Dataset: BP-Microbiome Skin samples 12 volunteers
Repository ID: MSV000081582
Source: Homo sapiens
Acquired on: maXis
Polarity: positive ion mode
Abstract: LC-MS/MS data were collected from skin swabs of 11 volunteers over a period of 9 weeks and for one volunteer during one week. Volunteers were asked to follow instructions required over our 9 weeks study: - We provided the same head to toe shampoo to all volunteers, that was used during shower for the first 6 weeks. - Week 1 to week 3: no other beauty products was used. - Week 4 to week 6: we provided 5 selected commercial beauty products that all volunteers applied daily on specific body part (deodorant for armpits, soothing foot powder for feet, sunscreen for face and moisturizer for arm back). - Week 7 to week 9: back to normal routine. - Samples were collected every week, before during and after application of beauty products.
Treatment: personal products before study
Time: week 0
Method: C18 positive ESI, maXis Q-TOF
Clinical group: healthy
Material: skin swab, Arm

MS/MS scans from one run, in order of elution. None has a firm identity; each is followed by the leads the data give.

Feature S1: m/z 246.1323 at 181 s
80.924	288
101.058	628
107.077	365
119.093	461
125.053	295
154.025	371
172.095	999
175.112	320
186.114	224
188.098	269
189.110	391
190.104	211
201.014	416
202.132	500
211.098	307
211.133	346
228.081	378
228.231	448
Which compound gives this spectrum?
Best ion formula, uncertain: C11H20NO5+. This spectrum alone may not be enough to confirm it. Much of the strong signal is not assigned to this ion.

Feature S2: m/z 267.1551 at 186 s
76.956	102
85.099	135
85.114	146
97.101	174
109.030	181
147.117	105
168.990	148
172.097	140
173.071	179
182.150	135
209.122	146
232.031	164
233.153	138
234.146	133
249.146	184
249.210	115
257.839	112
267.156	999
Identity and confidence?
Best ion formula, uncertain: C13H24NaO4+. Another ion of the same compound would help confirm this.

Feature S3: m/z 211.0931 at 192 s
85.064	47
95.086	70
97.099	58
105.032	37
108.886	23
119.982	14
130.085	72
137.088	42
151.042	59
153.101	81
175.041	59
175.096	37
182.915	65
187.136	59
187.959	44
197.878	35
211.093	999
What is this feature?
Composition C9H16NaO4+; not identified further. Another ion of the same compound would help confirm this.

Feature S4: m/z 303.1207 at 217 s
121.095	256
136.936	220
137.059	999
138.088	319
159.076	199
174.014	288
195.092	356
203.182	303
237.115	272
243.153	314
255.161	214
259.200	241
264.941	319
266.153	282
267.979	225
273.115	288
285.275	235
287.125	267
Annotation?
Best ion formula, uncertain: C17H19O5+. A better scan would help confirm this. Much of the strong signal is not assigned to this ion.

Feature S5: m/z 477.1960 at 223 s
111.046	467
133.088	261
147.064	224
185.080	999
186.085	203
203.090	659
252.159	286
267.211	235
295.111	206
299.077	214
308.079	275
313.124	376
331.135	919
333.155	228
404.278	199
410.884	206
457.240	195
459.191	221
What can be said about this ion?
Best ion formula, uncertain: C21H33O12+. Much of the strong signal is not assigned to this ion.

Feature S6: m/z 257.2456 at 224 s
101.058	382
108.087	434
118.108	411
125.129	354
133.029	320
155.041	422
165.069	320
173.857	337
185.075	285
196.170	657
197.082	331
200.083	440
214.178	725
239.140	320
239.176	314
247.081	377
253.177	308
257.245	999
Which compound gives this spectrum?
Best ion formula, uncertain: C16H33O2+. A better scan would help confirm this. Much of the strong signal is not assigned to this ion.

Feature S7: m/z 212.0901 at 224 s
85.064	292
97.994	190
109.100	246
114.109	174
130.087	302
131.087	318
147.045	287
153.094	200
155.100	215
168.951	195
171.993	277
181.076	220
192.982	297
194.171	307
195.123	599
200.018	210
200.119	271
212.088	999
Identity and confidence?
Best ion formula, uncertain: C8H15NNaO4+. Another ion of the same compound would help confirm this. Much of the strong signal is not assigned to this ion.

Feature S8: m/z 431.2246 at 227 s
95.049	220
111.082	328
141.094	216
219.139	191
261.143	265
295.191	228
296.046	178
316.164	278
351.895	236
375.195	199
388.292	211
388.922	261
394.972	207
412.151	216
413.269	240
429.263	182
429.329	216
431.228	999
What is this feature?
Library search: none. Formula: undetermined. Fragments with one fitting formula: 111.082 C7H11O+.

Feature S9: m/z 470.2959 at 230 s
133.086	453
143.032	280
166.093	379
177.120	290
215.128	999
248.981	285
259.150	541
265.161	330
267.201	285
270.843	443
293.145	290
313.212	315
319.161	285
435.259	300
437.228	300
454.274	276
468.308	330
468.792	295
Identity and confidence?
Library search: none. Formula: undetermined. Losses from the precursor: H2O + NH3 to 435.259.

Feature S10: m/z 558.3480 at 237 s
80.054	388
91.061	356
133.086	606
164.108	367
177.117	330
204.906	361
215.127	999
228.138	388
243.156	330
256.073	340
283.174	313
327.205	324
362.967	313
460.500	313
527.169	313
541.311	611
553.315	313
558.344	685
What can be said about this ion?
Composition C25H52NO12+; not identified further. A better scan would help confirm this. Much of the strong signal is not assigned to this ion.

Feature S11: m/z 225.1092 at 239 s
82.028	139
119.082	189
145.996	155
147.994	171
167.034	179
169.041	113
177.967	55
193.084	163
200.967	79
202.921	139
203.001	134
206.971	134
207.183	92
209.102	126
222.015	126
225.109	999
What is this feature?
Composition C10H18NaO4+; not identified further. Another ion of the same compound would help confirm this.

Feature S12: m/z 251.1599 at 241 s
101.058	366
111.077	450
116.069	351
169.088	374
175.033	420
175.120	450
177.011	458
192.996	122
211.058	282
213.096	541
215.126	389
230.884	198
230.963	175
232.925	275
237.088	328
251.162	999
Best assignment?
Best ion formula, uncertain: C10H23N2O5+. Another ion of the same compound would help confirm this. Much of the strong signal is not assigned to this ion.

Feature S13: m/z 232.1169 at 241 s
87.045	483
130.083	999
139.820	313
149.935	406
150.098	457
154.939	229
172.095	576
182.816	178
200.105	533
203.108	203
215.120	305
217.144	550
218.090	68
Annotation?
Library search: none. Formula: undetermined. Losses from the precursor: C2H4O2 to 172.095. Fragments with one fitting formula: 87.045 C4H7O2+.

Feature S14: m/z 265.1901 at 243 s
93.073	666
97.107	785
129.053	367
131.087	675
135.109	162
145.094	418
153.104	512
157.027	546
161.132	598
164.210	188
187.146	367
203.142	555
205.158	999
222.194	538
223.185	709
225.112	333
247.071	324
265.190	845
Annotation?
Composition C15H25N2O2+; not identified further. A better scan would help confirm this.

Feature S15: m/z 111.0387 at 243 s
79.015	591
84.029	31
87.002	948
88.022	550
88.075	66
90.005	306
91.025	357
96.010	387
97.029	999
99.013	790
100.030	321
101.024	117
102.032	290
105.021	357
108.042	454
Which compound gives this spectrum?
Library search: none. Formula: undetermined.
